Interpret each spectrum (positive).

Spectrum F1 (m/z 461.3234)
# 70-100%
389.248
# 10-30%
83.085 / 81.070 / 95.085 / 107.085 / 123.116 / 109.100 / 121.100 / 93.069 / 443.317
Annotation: Ion C28H45O5+, likely [M+H]+ of C28H44O5; structure open. (p = 0.72). tR 6.7 min.
Peaks:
  123.116 C9H15+
  121.100 C9H13+
  109.100 C8H13+
  107.085 C8H11+
  95.085 C7H11+
  93.069 C7H9+
  83.085 C6H11+
  81.070 C6H9+

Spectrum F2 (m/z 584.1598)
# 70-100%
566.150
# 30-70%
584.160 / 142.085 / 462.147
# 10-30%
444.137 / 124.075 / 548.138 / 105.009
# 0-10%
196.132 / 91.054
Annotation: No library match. Candidate ion formulas, none certain: C22H37Cl2NNaO11+ 0.13. Neutral losses: H2O to 566.150, 2 H2O to 548.138. Low-mass fragments fit 142.085 C7H12NO2+, 124.075 C7H10NO+, 91.054 C7H7+. tR 6.1 min.

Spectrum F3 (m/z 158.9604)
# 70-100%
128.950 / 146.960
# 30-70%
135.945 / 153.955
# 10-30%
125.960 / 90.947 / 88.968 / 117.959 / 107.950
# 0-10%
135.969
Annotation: Likely inorganic or metal-containing ion. (p = 0.80). tR 5.9 min.

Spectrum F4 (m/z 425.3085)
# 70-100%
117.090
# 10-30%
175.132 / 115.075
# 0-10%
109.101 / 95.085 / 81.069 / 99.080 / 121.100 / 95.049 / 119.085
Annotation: Likely PPG (7), CC(O)COC(C)COC(C)COC(C)COC(C)COC(C)COC(C)CO or a close isomer (C21H44O8, [M+H]+). Likely class: Organooxygen compounds. (p = 0.74). tR 6.6 min.
Ranked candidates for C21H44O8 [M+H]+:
  PPG (7), CC(O)COC(C)COC(C)COC(C)COC(C)COC(C)COC(C)CO 0.33
  OCCCOCCCOCCCOCCCOCCCOCCCOCCCO 0.05
  CC(O)COCC(C)OCC(C)OCC(C)OCC(C)OCC(C)OCC(C)O 0.04
  not listed 0.58
Peaks:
  175.132 C9H19O3+
  121.100 C9H13+
  119.085 C9H11+
  117.090 C6H13O2+
  115.075 C6H11O2+
  109.101 C8H13+
  99.080 C6H11O+
  95.085 C7H11+
  95.049 C6H7O+
  81.069 C6H9+

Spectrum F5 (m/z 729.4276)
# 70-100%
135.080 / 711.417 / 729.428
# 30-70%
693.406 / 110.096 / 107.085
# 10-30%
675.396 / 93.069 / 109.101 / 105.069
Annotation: Ion C40H61N2O10+, likely [M+H]+ of C40H60N2O10; structure open. (p = 0.76). tR 5.7 min.
Peaks:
  729.428 C40H61N2O10+ precursor
  711.417 C40H59N2O9+
  693.406 C40H57N2O8+
  675.396 C40H55N2O7+
  135.080 C9H11O+
  110.096 C7H12N+
  109.101 C8H13+
  107.085 C8H11+
  105.069 C8H9+
  93.069 C7H9+

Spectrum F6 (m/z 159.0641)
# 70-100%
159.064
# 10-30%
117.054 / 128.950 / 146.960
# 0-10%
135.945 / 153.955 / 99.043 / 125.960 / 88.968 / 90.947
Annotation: Likely inorganic or metal-containing ion. (p = 0.80). tR 6.1 min.

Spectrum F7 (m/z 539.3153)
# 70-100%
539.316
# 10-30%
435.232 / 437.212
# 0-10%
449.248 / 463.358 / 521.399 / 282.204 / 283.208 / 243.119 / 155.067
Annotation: Ion formula probably C27H48NaO9+. (p = 0.75). tR 7.1 min.
Peaks:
  539.316 C27H48NaO9+ precursor
  449.248 C23H38NaO7+
  437.212 C21H34NaO8+
  435.232 C22H36NaO7+
  243.119 C10H20NaO5+
  155.067 C6H12NaO3+

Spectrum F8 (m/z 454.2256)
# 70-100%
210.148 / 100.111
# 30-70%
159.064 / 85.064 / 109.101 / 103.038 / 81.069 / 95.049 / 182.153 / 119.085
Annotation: Ion formula probably C19H36NO11+. A better scan would help confirm this. (p = 0.77). tR 5.7 min.
Peaks:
  210.148 C12H20NO2+
  182.153 C11H20NO+
  159.064 C7H11O4+
  119.085 C9H11+
  109.101 C8H13+
  103.038 C4H7O3+
  95.049 C6H7O+
  85.064 C5H9O+
  81.069 C6H9+

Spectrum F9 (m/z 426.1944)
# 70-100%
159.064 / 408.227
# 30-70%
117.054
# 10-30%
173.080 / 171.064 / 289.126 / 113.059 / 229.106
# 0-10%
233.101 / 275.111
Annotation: Ion C17H32NO11+, likely [M+NH4]+ of C17H28O11; structure open. A better scan would help confirm this. (p = 0.89). tR 5.7 min.
Peaks:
  289.126 C13H21O7+
  275.111 C12H19O7+
  233.101 C10H17O6+
  229.106 C11H17O5+
  173.080 C8H13O4+
  171.064 C8H11O4+
  159.064 C7H11O4+
  117.054 C5H9O3+
  113.059 C6H9O2+

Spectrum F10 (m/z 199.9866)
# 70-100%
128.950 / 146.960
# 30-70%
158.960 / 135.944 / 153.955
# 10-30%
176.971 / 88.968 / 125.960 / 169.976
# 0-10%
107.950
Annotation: Likely inorganic or metal-containing ion. (p = 0.80). tR 5.8 min.

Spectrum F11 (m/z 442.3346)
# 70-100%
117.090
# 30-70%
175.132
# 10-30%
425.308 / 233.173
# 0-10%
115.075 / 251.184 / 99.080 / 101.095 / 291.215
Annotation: Likely PPG (7), CC(O)COC(C)COC(C)COC(C)COC(C)COC(C)COC(C)CO (C21H44O8, [M+NH4]+). Likely class: Organooxygen compounds. (p = 0.76). tR 6.7 min.
Ranked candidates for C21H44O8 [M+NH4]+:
  PPG (7), CC(O)COC(C)COC(C)COC(C)COC(C)COC(C)COC(C)CO 0.76
  CC(O)COCC(C)OCC(C)OCC(C)OCC(C)OCC(C)OCC(C)O 0.04
  not listed 0.20
Peaks:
  425.308 C21H45O8+
  251.184 C12H27O5+
  233.173 C12H25O4+
  175.132 C9H19O3+
  117.090 C6H13O2+
  115.075 C6H11O2+
  99.080 C6H11O+

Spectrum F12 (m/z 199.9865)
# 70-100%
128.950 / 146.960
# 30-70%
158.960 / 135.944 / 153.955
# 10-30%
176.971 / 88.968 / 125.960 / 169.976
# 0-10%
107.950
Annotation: Likely inorganic or metal-containing ion. (p = 0.80). tR 6.5 min.

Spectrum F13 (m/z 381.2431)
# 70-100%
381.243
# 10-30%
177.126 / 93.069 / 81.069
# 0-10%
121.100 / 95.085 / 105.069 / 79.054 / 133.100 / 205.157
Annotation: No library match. Candidate ion formulas, none certain: C22H37O3S+ 0.58. If C22H37O3S+: fragments: 205.157 C14H21O+, 177.126 C12H17O+, 133.100 C10H13+, 121.100 C9H13+, 105.069 C8H9+, 95.085 C7H11+, 93.069 C7H9+, 81.069 C6H9+, 79.054 C6H7+. tR 6.8 min.

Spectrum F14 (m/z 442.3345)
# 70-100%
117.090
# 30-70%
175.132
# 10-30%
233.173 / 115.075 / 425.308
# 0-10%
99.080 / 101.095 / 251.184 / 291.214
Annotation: Likely PPG (7), CC(O)COC(C)COC(C)COC(C)COC(C)COC(C)COC(C)CO (C21H44O8, [M+NH4]+). Likely class: Organooxygen compounds. (p = 0.76). tR 6.8 min.
Ranked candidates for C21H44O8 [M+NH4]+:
  PPG (7), CC(O)COC(C)COC(C)COC(C)COC(C)COC(C)COC(C)CO 0.76
  CC(O)COCC(C)OCC(C)OCC(C)OCC(C)OCC(C)OCC(C)O 0.04
  not listed 0.20
Peaks:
  425.308 C21H45O8+
  251.184 C12H27O5+
  233.173 C12H25O4+
  175.132 C9H19O3+
  117.090 C6H13O2+
  115.075 C6H11O2+
  101.095 C6H13O+
  99.080 C6H11O+

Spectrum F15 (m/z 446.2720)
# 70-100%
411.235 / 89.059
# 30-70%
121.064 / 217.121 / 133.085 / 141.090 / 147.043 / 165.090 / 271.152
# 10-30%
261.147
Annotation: Ion C22H40NO8+, likely [M+NH4]+ of C22H36O8; structure open. (p = 0.83). tR 7.0 min.
Peaks:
  411.235 C22H35O7+
  271.152 C14H23O5+
  217.121 C14H17O2+
  165.090 C10H13O2+
  147.043 C9H7O2+
  141.090 C8H13O2+
  133.085 C6H13O3+
  121.064 C8H9O+
  89.059 C4H9O2+

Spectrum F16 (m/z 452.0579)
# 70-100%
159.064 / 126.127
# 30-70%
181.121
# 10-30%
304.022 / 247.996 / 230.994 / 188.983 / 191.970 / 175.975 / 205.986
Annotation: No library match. No confident formula. Low-mass fragments fit 159.064 C7H11O4+, 126.127 C8H16N+. tR 6.1 min.

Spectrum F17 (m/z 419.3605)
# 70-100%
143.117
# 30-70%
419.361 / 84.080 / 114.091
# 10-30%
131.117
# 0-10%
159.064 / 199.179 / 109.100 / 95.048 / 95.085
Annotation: Ion C26H47N2O2+, likely [M+H]+ of C26H46N2O2; structure open. (p = 0.74). tR 6.4 min.
Peaks:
  419.361 C26H47N2O2+ precursor
  199.179 C11H23N2O+
  143.117 C7H15N2O+
  131.117 C6H15N2O+
  114.091 C6H12NO+
  109.100 C8H13+
  95.085 C7H11+
  95.048 C6H7O+
  84.080 C5H10N+

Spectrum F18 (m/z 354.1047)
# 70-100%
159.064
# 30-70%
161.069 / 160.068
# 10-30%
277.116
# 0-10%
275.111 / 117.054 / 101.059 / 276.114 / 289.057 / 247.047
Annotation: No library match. No confident formula. Low-mass fragments fit 159.064 C7H11O4+, 117.054 C5H9O3+. tR 6.1 min.

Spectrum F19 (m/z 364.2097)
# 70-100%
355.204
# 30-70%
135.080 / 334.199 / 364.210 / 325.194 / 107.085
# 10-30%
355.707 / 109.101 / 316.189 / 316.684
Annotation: Ion formula probably C20H30NO5+. This spectrum alone may not be enough to confirm it. (p = 0.52). tR 5.7 min.
Peaks:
  364.210 C20H30NO5+ precursor
  334.199 C19H28NO4+
  316.189 C19H26NO3+
  135.080 C9H11O+
  109.101 C8H13+
  107.085 C8H11+

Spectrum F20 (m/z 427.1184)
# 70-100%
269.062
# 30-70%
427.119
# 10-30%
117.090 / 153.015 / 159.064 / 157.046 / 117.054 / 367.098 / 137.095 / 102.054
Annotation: Ion C17H24NaO11+, likely [M+Na]+ of C17H24O11; structure open. Likely class: Glycerolipids. A better scan would help confirm this. (p = 0.91). tR 6.2 min.
Peaks:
  427.119 C17H24NaO11+ precursor
  367.098 C15H20NaO9+
  269.062 C10H14NaO7+
  159.064 C7H11O4+
  157.046 C5H10NaO4+
  153.015 C5H6NaO4+
  137.095 C9H13O+
  117.090 C6H13O2+
  117.054 C5H9O3+

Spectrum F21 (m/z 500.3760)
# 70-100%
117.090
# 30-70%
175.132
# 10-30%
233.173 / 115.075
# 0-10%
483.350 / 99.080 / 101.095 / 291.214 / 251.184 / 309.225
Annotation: Likely PPG (8), CC(O)COC(C)COC(C)COC(C)COC(C)COC(C)COC(C)COC(C)CO (C24H50O9, [M+NH4]+). Likely class: Organooxygen compounds. (p = 0.77). tR 7.3 min.
Ranked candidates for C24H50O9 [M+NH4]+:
  PPG (8), CC(O)COC(C)COC(C)COC(C)COC(C)COC(C)COC(C)COC(C)CO 0.77
  OCCCOCCCOCCCOCCCOCCCOCCCOCCCOCCCO 0.05
  CC(O)COC(C)COC(C)COC(C)COCC(C)OCC(C)OCC(C)OCC(C)O 0.04
  not listed 0.14
Peaks:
  483.350 C24H51O9+
  233.173 C12H25O4+
  175.132 C9H19O3+
  117.090 C6H13O2+
  115.075 C6H11O2+
  101.095 C6H13O+
  99.080 C6H11O+

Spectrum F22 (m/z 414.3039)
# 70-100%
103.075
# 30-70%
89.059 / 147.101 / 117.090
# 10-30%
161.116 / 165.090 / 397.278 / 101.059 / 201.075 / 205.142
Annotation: Ion C19H44NO8+, likely [M+NH4]+ of C19H40O8; structure open. Likely class: Organooxygen compounds. (p = 0.88). tR 5.6 min.
Peaks:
  397.278 C19H41O8+
  205.142 C10H21O4+
  201.075 C9H13O5+
  165.090 C10H13O2+
  161.116 C8H17O3+
  147.101 C7H15O3+
  117.090 C6H13O2+
  103.075 C5H11O2+
  101.059 C5H9O2+
  89.059 C4H9O2+

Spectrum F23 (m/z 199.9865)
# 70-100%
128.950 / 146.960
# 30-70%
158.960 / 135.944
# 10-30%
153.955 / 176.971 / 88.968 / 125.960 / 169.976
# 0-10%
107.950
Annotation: Likely inorganic or metal-containing ion. (p = 0.80). tR 5.7 min.

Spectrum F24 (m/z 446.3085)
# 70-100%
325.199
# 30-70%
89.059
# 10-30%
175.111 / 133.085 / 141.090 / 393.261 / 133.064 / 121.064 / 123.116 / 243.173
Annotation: Ion C23H44NO7+, likely [M+NH4]+ of C23H40O7; structure open. Likely class: Benzene and substituted derivatives. (p = 0.95). tR 7.1 min.
Peaks:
  393.261 C23H37O5+
  243.173 C17H23O+
  175.111 C12H15O+
  141.090 C8H13O2+
  133.085 C6H13O3+
  133.064 C9H9O+
  123.116 C9H15+
  121.064 C8H9O+
  89.059 C4H9O2+

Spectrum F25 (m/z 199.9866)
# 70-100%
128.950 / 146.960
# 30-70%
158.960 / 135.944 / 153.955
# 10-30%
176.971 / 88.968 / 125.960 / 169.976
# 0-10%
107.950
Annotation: Likely inorganic or metal-containing ion. (p = 0.80). tR 5.9 min.

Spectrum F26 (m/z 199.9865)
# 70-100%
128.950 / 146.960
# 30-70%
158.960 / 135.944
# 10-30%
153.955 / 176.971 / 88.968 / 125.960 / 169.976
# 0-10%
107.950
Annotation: Likely inorganic or metal-containing ion. (p = 0.80). tR 6.7 min.

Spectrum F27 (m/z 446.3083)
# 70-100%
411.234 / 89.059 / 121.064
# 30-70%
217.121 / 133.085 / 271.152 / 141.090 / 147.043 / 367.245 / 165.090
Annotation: Ion C23H44NO7+, likely [M+NH4]+ of C23H40O7; structure open. Likely class: Benzene and substituted derivatives. A better scan would help confirm this. (p = 0.92). tR 7.0 min.
Peaks:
  367.245 C21H35O5+
  271.152 C14H23O5+
  217.121 C14H17O2+
  165.090 C10H13O2+
  147.043 C9H7O2+
  141.090 C8H13O2+
  133.085 C6H13O3+
  121.064 C8H9O+
  89.059 C4H9O2+

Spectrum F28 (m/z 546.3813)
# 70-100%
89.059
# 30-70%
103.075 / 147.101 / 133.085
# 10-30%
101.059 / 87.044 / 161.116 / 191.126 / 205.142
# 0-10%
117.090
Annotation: Ion formula probably C25H56NO11+. (p = 0.61). tR 5.8 min.
Ranked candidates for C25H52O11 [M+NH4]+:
  CCCCOCCOCCOCCOCCOCCOCCOCCOCCOCCOCCOC 0.24
  not listed 0.76
Peaks:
  205.142 C10H21O4+
  191.126 C9H19O4+
  161.116 C8H17O3+
  147.101 C7H15O3+
  133.085 C6H13O3+
  117.090 C6H13O2+
  103.075 C5H11O2+
  101.059 C5H9O2+
  89.059 C4H9O2+
  87.044 C4H7O2+

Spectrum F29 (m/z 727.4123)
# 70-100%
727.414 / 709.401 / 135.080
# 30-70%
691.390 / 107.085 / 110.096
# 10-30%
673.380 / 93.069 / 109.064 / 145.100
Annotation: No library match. Candidate ion formulas, none certain: C40H59N2O10+ 0.61. If right, neutral C40H58N2O10, [M+H]+. If C40H59N2O10+: peaks explained: 709.401 C40H57N2O9+, 691.390 C40H55N2O8+, 673.380 C40H53N2O7+, 145.100 C11H13+, 135.080 C9H11O+, 110.096 C7H12N+, 109.064 C7H9O+, 107.085 C8H11+, 93.069 C7H9+. Neutral losses: H2O to 709.401, 2 H2O to 691.390, 3 H2O to 673.380. tR 5.8 min.

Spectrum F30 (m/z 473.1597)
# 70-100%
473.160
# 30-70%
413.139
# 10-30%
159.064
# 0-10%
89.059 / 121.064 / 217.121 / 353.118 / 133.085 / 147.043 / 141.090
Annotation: Ion C19H30NaO12+, likely [M+Na]+ of C19H30O12; structure open. Likely class: Carboxylic acids and derivatives. (p = 0.88). tR 7.1 min.
Ranked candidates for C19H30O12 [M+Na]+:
  CC(=O)OCC(COC(C)=O)OCC(COC(COC(C)=O)COC(C)=O)OC(C)=O 0.22
  CC(=O)OCC(COCC(COC(C)=O)OC(COC(C)=O)COC(C)=O)OC(C)=O 0.12
  CC(=O)OCC(COCC(COCC(COC(C)=O)OC(C)=O)OC(C)=O)OC(C)=O (in silico) 0.03
  CC(=O)OCC(COCC(COC(C)=O)OC(C)=O)OCC(COC(C)=O)OC(C)=O (in silico) 0.03
  not listed 0.60
Peaks:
  473.160 C19H30NaO12+ precursor
  413.139 C17H26NaO10+
  353.118 C15H22NaO8+
  217.121 C14H17O2+
  159.064 C7H11O4+
  133.085 C6H13O3+
  121.064 C8H9O+
  89.059 C4H9O2+

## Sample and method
Source given for the study: environmental samples
MS platform: Q Exactive
Preparation in this study: PPL solid-phase extraction of seawater and aerosol samples, methanol elution, LC-MS on Q Exactive.
Time: bloom 3
Extract: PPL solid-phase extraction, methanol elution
Project: IIN - MART2018 Sea Spray Aerosol
